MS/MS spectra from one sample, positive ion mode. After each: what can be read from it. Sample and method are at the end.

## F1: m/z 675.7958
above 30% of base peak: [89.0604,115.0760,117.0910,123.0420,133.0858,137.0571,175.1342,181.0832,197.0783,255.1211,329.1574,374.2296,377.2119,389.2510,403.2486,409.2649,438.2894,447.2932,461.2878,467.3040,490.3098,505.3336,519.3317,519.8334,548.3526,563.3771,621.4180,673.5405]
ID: Fragments with one fitting formula: 115.0760 C6H11O2+, 89.0604 C4H9O2+. Often a marker: 89.0604 (polyethylene glycol unit); isomers are possible. No confident formula. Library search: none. tR 9.8 min.

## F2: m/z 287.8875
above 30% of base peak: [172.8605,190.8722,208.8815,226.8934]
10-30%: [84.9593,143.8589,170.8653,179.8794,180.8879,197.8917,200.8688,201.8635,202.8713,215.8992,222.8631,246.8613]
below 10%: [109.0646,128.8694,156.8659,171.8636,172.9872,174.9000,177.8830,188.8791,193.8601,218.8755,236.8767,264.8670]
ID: Likely inorganic or metal-containing ion. (p = 0.80). tR 12.5 min.

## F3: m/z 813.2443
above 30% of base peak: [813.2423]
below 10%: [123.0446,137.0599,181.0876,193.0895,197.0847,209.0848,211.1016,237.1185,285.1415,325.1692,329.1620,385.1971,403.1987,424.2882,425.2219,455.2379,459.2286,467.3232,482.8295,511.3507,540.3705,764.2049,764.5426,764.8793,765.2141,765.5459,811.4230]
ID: Fragments with one fitting formula: 123.0446 C7H7O2+. No confident formula. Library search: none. tR 11.9 min.

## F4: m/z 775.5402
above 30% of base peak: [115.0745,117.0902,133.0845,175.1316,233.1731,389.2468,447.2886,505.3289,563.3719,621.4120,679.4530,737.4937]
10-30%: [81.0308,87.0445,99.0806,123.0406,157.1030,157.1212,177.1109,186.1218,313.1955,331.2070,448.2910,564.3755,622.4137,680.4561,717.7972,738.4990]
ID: Fragments with one fitting formula: 87.0445 C4H7O2+. No confident formula. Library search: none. tR 9.3 min.

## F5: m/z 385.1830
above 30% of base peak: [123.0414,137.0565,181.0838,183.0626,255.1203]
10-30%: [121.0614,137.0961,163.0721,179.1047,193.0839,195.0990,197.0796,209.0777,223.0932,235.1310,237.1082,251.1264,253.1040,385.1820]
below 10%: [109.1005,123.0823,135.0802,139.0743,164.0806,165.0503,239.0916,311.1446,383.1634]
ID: Ion formula probably C17H30NaO8+. (p = 0.60). tR 10.4 min.
Fragment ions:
123.0414 = C5H8NaO2+
135.0802 = C9H11O+
137.0961 = C9H13O+
139.0743 = C6H12NaO2+
179.1047 = C9H16NaO2+
181.0838 = C8H14NaO3+
183.0626 = C7H12NaO4+
193.0839 = C9H14NaO3+
195.0990 = C9H16NaO3+
197.0796 = C8H14NaO4+
235.1310 = C12H20NaO3+
251.1264 = C12H20NaO4+
255.1203 = C11H20NaO5+
385.1820 = precursor

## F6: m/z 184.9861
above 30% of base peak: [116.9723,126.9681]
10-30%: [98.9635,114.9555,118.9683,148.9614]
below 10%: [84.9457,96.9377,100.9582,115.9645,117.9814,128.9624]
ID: Likely inorganic or metal-containing ion. (p = 0.80). tR 12.3 min.

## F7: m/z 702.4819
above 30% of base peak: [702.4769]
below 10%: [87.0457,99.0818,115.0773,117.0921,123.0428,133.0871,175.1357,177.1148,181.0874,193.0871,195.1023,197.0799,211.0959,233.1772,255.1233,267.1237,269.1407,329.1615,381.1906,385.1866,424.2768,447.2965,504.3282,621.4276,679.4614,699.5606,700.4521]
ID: Fragments with one fitting formula: 133.0871 C6H13O3+, 117.0921 C6H13O2+. Often a marker: 133.0871 (polyethylene glycol unit); isomers are possible. No confident formula. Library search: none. tR 9.9 min.

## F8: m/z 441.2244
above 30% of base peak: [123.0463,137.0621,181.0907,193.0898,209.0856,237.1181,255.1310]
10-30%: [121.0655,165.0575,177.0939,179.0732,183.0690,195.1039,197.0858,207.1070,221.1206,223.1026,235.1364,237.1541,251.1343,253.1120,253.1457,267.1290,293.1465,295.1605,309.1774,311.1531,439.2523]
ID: Fragments with one fitting formula: 121.0655 C8H9O+. No confident formula. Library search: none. tR 10.9 min.

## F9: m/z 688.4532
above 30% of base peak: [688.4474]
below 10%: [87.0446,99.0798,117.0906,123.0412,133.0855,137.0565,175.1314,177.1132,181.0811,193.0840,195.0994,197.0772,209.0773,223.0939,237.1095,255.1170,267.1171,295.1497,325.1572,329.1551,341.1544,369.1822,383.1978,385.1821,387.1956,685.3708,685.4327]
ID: Fragments with one fitting formula: 87.0446 C4H7O2+. No confident formula. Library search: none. tR 9.3 min.

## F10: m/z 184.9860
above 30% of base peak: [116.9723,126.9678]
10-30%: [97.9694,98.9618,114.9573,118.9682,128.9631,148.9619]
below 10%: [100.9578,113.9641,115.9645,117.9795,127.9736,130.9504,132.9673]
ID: Likely inorganic or metal-containing ion. (p = 0.80). tR 12.3 min.

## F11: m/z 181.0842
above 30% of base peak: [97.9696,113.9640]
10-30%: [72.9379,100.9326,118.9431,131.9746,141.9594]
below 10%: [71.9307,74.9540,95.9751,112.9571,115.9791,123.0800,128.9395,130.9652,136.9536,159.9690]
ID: Likely inorganic or metal-containing ion. (p = 0.80). tR 12.5 min.

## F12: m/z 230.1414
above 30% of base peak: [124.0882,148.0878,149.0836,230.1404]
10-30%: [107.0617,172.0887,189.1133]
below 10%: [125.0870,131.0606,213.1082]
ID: Ion formula probably C12H16N5+. A better scan would help confirm this. (p = 0.81). tR 12.2 min.
Fragment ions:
107.0617 = C6H7N2+
124.0882 = C6H10N3+
131.0606 = C8H7N2+ loss of C4H9N3
148.0878 = C8H10N3+ loss of C4H6N2
149.0836 = C7H9N4+ loss of C5H7N
189.1133 = C10H13N4+ loss of C2H3N
230.1404 = precursor

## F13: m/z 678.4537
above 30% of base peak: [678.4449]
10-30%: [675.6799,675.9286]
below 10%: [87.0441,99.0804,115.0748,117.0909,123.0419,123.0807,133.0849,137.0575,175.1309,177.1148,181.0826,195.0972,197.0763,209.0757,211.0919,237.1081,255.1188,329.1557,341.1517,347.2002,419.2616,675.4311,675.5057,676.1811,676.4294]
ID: Fragments with one fitting formula: 87.0441 C4H7O2+. No confident formula. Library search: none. tR 9.5 min.

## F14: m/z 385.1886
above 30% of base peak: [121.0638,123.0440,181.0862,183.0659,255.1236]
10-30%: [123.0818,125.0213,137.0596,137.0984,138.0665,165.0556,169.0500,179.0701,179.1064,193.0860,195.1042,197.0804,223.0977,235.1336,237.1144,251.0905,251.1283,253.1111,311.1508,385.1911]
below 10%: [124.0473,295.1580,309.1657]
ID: Probably not a sample metabolite as such: calcium adduct ion, CaC17H33N2O3S+. (p = 0.59). tR 10.6 min.

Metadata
Sample origin: Mus musculus
Instrument: maXis
Preparation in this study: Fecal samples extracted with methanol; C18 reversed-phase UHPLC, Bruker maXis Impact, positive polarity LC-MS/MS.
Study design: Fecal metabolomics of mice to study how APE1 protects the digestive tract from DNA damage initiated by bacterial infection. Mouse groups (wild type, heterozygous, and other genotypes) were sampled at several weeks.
Sample: extract: methanol; material: feces; method: C18 RP-UHPLC, positive mode, maXis Impact
Project: SEED Mouse Fecal
